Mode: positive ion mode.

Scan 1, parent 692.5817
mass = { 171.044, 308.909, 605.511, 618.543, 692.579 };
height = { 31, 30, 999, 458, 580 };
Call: Likely inorganic or metal-containing ion. tR 585 s.

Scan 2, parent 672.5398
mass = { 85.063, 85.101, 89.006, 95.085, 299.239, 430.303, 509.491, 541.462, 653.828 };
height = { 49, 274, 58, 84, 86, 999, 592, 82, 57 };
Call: Low-mass fragments fit 95.085 C7H11+, 85.101 C6H13+. tR 663 s.

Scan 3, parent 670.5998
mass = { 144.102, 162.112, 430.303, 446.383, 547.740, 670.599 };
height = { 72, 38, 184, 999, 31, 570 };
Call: Tentative composition C40H80NO6+. tR 634 s.
Peak formulas, by exact mass: 144.102 = C7H14NO2+; 446.383 = C25H52NO5+; 670.599 = C40H80NO6+ (precursor)

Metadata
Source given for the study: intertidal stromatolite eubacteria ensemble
MS platform: Q Exactive
Preparation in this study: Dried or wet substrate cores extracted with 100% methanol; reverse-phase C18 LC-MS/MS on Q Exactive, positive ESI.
Sample metadata: method: C18 reverse phase, positive ESI, Q Exactive; extract: methanol (100%); core depth: top; time: day 1; material: stromatolite substrate core; setting: Lower of pool
Title: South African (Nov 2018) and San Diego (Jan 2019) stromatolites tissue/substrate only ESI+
